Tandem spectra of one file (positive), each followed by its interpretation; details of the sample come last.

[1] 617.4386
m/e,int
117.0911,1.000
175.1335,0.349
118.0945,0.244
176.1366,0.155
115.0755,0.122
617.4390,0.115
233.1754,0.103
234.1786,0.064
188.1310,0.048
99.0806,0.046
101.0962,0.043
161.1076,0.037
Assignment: By mass alone: 117.0911 C6H13O2+, 115.0755 C6H11O2+. No confident formula. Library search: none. Eluted at 540 s.

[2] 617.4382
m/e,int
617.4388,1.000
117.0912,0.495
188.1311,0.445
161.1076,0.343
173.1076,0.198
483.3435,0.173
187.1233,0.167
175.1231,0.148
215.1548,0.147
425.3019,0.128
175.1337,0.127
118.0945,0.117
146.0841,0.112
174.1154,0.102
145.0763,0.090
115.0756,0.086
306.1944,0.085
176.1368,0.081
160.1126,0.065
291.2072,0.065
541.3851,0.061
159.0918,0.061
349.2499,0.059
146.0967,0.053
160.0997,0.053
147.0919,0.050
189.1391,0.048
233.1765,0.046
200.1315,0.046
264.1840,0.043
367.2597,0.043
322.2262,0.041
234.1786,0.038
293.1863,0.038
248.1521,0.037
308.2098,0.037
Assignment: By mass alone: 173.1076 C11H13N2+, 161.1076 C10H13N2+, 160.1126 C11H14N+, 159.0918 C10H11N2+, 147.0919 C9H11N2+, 146.0967 C10H12N+, 145.0763 C9H9N2+, 117.0912 C6H13O2+, 115.0756 C6H11O2+. No confident formula. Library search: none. Eluted at 534 s.

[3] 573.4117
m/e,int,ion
573.4120,1.000,C30H57N2O8+ (precursor)
161.1075,0.335,C10H13N2+
175.1231,0.327,C11H15N2+
188.1310,0.259,C12H16N2+•
202.1466,0.237,C13H18N2+•
187.1232,0.197,C12H15N2+
439.3174,0.146,C24H43N2O5+ (C6H14O3 lost)
381.2753,0.141,C21H37N2O4+ (C9H20O4 lost)
131.0705,0.105,C6H11O3+
229.1704,0.105,C15H21N2+
305.2224,0.095,C18H29N2O2+
247.1809,0.091,C15H23N2O+
189.1388,0.091,C12H17N2+
159.0918,0.084,C10H11N2+
263.1760,0.080,C15H23N2O2+
497.3586,0.071,C27H49N2O6+ (C3H8O2 lost)
160.1124,0.069,C11H14N+
160.0996,0.065,C10H12N2+•
201.1391,0.065,C13H17N2+
264.1837,0.064,C15H24N2O2+•
363.2656,0.059,
115.0755,0.057,C6H11O2+
323.2332,0.054,C18H31N2O3+
290.1989,0.053,C17H26N2O2+•
322.2252,0.051,C18H30N2O3+•
133.0763,0.050,
101.0598,0.050,C5H9O2+
147.0918,0.050,C9H11N2+
205.1341,0.049,C12H17N2O+
146.0841,0.045,C9H10N2+•
320.2098,0.044,
190.1465,0.044,C12H18N2+•
173.1077,0.043,C11H13N2+
163.1232,0.042,C10H15N2+
321.2182,0.042,
177.1390,0.041,C11H17N2+
Assignment: Ion formula probably C30H57N2O8+. Estimated probability 0.54. Eluted at 523 s.

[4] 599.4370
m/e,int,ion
117.0912,1.000,C6H13O2+
175.1331,0.279,C9H19O3+
115.0756,0.127,C6H11O2+
233.1751,0.072,C12H25O4+
99.0806,0.056,C6H11O+
101.0963,0.045,C6H13O+
Assignment: [M+H]+ of C30H62O11; best candidate, uncertain: PPG (10), CC(O)COC(C)COC(C)COC(C)COC(C)COC(C)COC(C)COC(C)COC(C)COC(C)CO. Class: Organooxygen compounds. Estimated probability 0.51. Eluted at 540 s.
Structure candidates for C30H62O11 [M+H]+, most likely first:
- 0.51 PPG (10), CC(O)COC(C)COC(C)COC(C)COC(C)COC(C)COC(C)COC(C)COC(C)COC(C)CO
- 0.09 CC(O)COC(C)COC(C)COC(C)COC(C)COCC(C)OCC(C)OCC(C)OCC(C)OCC(C)O
- 0.40 something else

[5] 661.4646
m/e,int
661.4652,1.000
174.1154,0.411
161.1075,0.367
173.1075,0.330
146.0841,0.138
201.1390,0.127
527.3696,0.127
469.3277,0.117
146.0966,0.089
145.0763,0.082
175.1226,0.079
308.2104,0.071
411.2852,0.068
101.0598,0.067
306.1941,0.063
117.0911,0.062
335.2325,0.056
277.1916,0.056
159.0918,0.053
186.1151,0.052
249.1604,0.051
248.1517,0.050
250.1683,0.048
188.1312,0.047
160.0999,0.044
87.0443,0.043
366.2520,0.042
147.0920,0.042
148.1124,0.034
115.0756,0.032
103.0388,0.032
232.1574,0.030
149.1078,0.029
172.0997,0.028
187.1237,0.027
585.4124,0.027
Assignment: By mass alone: 173.1075 C11H13N2+, 161.1075 C10H13N2+, 159.0918 C10H11N2+, 149.1078 C9H13N2+, 148.1124 C10H14N+, 147.0920 C9H11N2+, 146.0966 C10H12N+, 145.0763 C9H9N2+, 117.0911 C6H13O2+, 115.0756 C6H11O2+, 103.0388 C4H7O3+, 101.0598 C5H9O2+, 87.0443 C4H7O2+. Ranked ion formulas (unconfirmed): C34H65N2O10+ (score 0.11, explains 96%). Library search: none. Eluted at 530 s.

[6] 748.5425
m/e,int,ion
133.0861,1.000,
115.0756,0.977,C6H11O2+
117.0912,0.778,C6H13O2+
173.1175,0.756,C9H17O3+
75.0444,0.607,C3H7O2+
191.1281,0.573,C9H19O4+
113.0599,0.389,C6H9O2+
99.0806,0.342,C6H11O+
175.1332,0.274,C9H19O3+
249.1701,0.262,C12H25O5+
97.0650,0.254,C6H9O+
307.2119,0.141,C15H31O6+
231.1597,0.106,C12H23O4+
103.0391,0.093,C4H7O3+
103.0755,0.075,C5H11O2+
91.0391,0.075,C3H7O3+
131.0705,0.066,C6H11O3+
101.0963,0.065,C6H13O+
233.1753,0.060,C12H25O4+
365.2538,0.057,C18H37O7+
87.0442,0.054,C4H7O2+
89.0599,0.048,C4H9O2+
85.0650,0.043,C5H9O+
447.3476,0.041,
101.0599,0.034,
Assignment: C36H78NO14+; most likely C36H74O14 as [M+NH4]+. No structure assigned. Estimated probability 0.80. Eluted at 528 s.

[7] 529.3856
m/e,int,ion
529.3862,1.000,C28H53N2O7+ (precursor)
175.1233,0.583,C11H15N2+
202.1467,0.374,C13H18N2+•
395.2913,0.174,C22H39N2O4+ (C6H14O3 lost)
261.1965,0.173,C16H25N2O+
201.1391,0.159,C13H17N2+
219.1499,0.151,C13H19N2O+
337.2491,0.148,C19H33N2O3+ (C9H20O4 lost)
220.1576,0.122,C13H20N2O+•
161.1075,0.115,C10H13N2+
203.1548,0.113,C13H19N2+
145.0862,0.108,C7H13O3+
160.0997,0.099,C10H12N2+•
278.1997,0.098,C16H26N2O2+•
277.1907,0.088,C16H25N2O2+
319.2381,0.088,
243.1861,0.085,C16H23N2+
246.1729,0.073,C15H22N2O+•
453.3335,0.072,C25H45N2O5+ (C3H8O2 lost)
159.0918,0.067,C10H11N2+
133.0762,0.060,
163.1232,0.055,C10H15N2+
162.1154,0.052,
276.1839,0.051,
173.1081,0.050,C11H13N2+
188.1305,0.048,
189.1393,0.048,C12H17N2+
204.1622,0.046,
279.2064,0.043,C16H27N2O2+
115.0756,0.043,C6H11O2+
89.0599,0.042,
205.1703,0.039,C13H21N2+
174.1281,0.039,C12H16N+
191.1545,0.037,C12H19N2+
87.0443,0.037,C4H7O2+
97.0651,0.036,C6H9O+
Assignment: C28H53N2O7+; most likely C28H52N2O7 as [M+H]+. No structure assigned. This scan alone may not settle the call. Estimated probability 0.72. Eluted at 529 s.

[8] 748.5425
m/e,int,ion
117.0912,1.000,C6H13O2+
115.0755,0.918,C6H11O2+
133.0861,0.773,
173.1176,0.537,C9H17O3+
75.0444,0.413,C3H7O2+
103.0755,0.359,C5H11O2+
89.0599,0.346,C4H9O2+
191.1281,0.320,C9H19O4+
175.1333,0.318,C9H19O3+
113.0599,0.283,C6H9O2+
101.0599,0.267,C5H9O2+
99.0805,0.257,C6H11O+
97.0650,0.216,C6H9O+
249.1703,0.152,C12H25O5+
147.1018,0.144,C7H15O3+
231.1595,0.120,C12H23O4+
307.2122,0.115,C15H31O6+
748.5419,0.113,C36H78NO14+ (precursor)
131.0705,0.111,C6H11O3+
161.1177,0.111,C8H17O3+
87.0442,0.103,C4H7O2+
101.0964,0.091,C6H13O+
233.1761,0.089,
91.0395,0.069,C3H7O3+
103.0392,0.067,C4H7O3+
447.3479,0.053,
365.2529,0.047,C18H37O7+
205.1441,0.046,C10H21O4+
81.0702,0.040,
109.1016,0.033,
219.1595,0.033,
189.1127,0.033,
197.0815,0.032,
85.0651,0.031,
Assignment: C36H78NO14+; most likely C36H74O14 as [M+NH4]+. No structure assigned. Estimated probability 0.79. Eluted at 534 s.

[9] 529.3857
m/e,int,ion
529.3862,1.000,C28H53N2O7+ (precursor)
175.1233,0.583,C11H15N2+
202.1466,0.492,C13H18N2+•
395.2911,0.220,C22H39N2O4+ (C6H14O3 lost)
261.1964,0.202,C16H25N2O+
201.1391,0.188,C13H17N2+
337.2491,0.149,C19H33N2O3+ (C9H20O4 lost)
203.1552,0.148,C13H19N2+
219.1500,0.136,C13H19N2O+
161.1076,0.135,C10H13N2+
160.0999,0.106,C10H12N2+•
319.2389,0.105,
220.1577,0.102,C13H20N2O+•
277.1914,0.099,C16H25N2O2+
278.1995,0.096,C16H26N2O2+•
453.3333,0.095,C25H45N2O5+ (C3H8O2 lost)
511.2912,0.095,
243.1865,0.094,C16H23N2+
159.0918,0.081,C10H11N2+
204.1622,0.075,C13H20N2+•
246.1731,0.075,C15H22N2O+•
89.0598,0.073,
162.1152,0.068,C10H14N2+•
98.9843,0.063,
163.1230,0.060,C10H15N2+
133.0761,0.058,
97.1013,0.057,C7H13+
103.0391,0.055,C4H7O3+
97.0649,0.054,C6H9O+
187.1242,0.054,C12H15N2+
173.1081,0.053,C11H13N2+
81.0701,0.049,C6H9+
189.1391,0.049,C12H17N2+
95.0856,0.048,C7H11+
133.0862,0.047,
205.1710,0.046,C13H21N2+
Assignment: C28H53N2O7+; most likely C28H52N2O7 as [M+H]+. No structure assigned. This scan alone may not settle the call. Estimated probability 0.79. Eluted at 539 s.

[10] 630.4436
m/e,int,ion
131.0705,1.000,C6H11O3+
225.1854,0.366,C14H25O2+
89.0599,0.304,C4H9O2+
189.1124,0.269,C9H17O4+
117.0912,0.231,C6H13O2+
133.0861,0.192,
103.0755,0.153,C5H11O2+
115.0756,0.118,C6H11O2+
163.1484,0.105,C12H19+
175.1334,0.078,C9H19O3+
243.1961,0.067,C14H27O3+
81.0702,0.065,C6H9+
87.0442,0.063,C4H7O2+
181.1592,0.058,C12H21O+
117.0547,0.056,C5H9O3+
97.0651,0.054,C6H9O+
83.0857,0.049,C6H11+
177.1126,0.049,C8H17O4+
121.1015,0.047,C9H13+
107.0855,0.046,C8H11+
113.0597,0.044,C6H9O2+
101.0598,0.043,C5H9O2+
95.0857,0.042,C7H11+
97.1014,0.039,
247.1531,0.038,
287.2212,0.038,
595.4092,0.033,
Assignment: C30H64NO12+; most likely C30H60O12 as [M+NH4]+. No structure assigned. This scan alone may not settle the call. Estimated probability 0.80. Eluted at 533 s.

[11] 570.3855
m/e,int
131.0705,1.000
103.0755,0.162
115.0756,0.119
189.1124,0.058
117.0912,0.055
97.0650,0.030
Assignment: Ranked ion formulas (unconfirmed): C27H56NO11+ (score 0.82, explains 97%). The first would be C27H52O11 as [M+NH4]+. If C27H56NO11+: fragment formulas: 189.1124 C9H17O4+, 131.0705 C6H11O3+, 117.0912 C6H13O2+, 115.0756 C6H11O2+, 103.0755 C5H11O2+. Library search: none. Eluted at 531 s.

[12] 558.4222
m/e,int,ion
99.0806,1.000,C6H11O+
117.0911,0.559,C6H13O2+
157.1225,0.462,C9H17O2+
85.0650,0.356,C5H9O+
115.0755,0.337,C6H11O2+
215.1645,0.257,C12H23O3+
81.0701,0.250,C6H9+
155.1068,0.248,C9H15O2+
175.1331,0.231,C9H19O3+
143.1068,0.195,C8H15O2+
127.1119,0.160,C8H15O+
97.0649,0.154,C6H9O+
233.1751,0.115,C12H25O4+
83.0857,0.113,C6H11+
141.1275,0.105,C9H17O+
291.2168,0.094,C15H31O5+
113.0598,0.093,C6H9O2+
349.2589,0.087,
87.0442,0.082,C4H7O2+
541.3952,0.081,C27H57O10+ (NH3 lost)
273.2063,0.071,C15H29O4+
101.0598,0.069,C5H9O2+
101.0962,0.057,C6H13O+
407.3009,0.038,
131.1068,0.036,
201.1488,0.035,
Assignment: Tentatively PPG (9), CC(O)COC(C)COC(C)COC(C)COC(C)COC(C)COC(C)COC(C)COC(C)CO or a related isomer (C27H56O10, [M+NH4]+). Estimated probability 0.54. Eluted at 523 s.
Structure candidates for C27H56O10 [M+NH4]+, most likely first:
- 0.18 PPG (9), CC(O)COC(C)COC(C)COC(C)COC(C)COC(C)COC(C)COC(C)COC(C)CO
- 0.82 something else

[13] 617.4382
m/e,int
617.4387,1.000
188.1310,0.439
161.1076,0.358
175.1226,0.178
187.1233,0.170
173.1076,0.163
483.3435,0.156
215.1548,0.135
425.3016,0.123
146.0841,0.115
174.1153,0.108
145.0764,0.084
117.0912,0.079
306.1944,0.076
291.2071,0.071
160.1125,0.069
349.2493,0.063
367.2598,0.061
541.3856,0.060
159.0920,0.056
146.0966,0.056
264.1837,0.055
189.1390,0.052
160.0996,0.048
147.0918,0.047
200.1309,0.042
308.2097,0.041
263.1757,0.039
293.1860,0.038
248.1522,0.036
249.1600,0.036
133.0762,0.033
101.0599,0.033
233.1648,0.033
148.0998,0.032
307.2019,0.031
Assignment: By mass alone: 173.1076 C11H13N2+, 161.1076 C10H13N2+, 160.1125 C11H14N+, 159.0920 C10H11N2+, 147.0918 C9H11N2+, 146.0966 C10H12N+, 145.0764 C9H9N2+, 117.0912 C6H13O2+, 101.0599 C5H9O2+. No confident formula. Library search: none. Eluted at 528 s.

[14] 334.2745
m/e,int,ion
334.2744,1.000,C21H36NO2+ (precursor)
91.0544,0.409,C7H7+
242.2120,0.248,C14H28NO2+ (C7H8 lost)
119.0857,0.100,C9H11+
317.1785,0.072,
299.1678,0.049,
271.1727,0.044,
316.1967,0.017,
95.0856,0.017,C7H11+
205.1954,0.016,
107.0857,0.016,
288.2030,0.015,
109.1013,0.013,
Assignment: C21H36NO2+; most likely C21H36NO2 as [M]+. No structure assigned. Estimated probability 0.90. Eluted at 524 s.
Structure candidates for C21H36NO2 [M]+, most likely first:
- 0.19 C[N+](C)(CCCCCCCCCCCC(=O)O)Cc1ccccc1 (in silico)
- 0.05 benzyl-(2-decoxy-2-oxoethyl)-dimethylazanium, CCCCCCCCCCOC(=O)C[N+](C)(C)Cc1ccccc1
- 0.76 something else

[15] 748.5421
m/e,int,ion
133.0861,1.000,
89.0599,0.613,C4H9O2+
191.1280,0.149,C9H19O4+
117.0911,0.056,C6H13O2+
87.0442,0.041,C4H7O2+
103.0755,0.038,
Assignment: Ion formula probably C36H78NO14+. Class: Organooxygen compounds. Estimated probability 0.53. Eluted at 546 s.

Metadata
Source given for the study: environmental samples
Mass spectrometer: Q Exactive
Study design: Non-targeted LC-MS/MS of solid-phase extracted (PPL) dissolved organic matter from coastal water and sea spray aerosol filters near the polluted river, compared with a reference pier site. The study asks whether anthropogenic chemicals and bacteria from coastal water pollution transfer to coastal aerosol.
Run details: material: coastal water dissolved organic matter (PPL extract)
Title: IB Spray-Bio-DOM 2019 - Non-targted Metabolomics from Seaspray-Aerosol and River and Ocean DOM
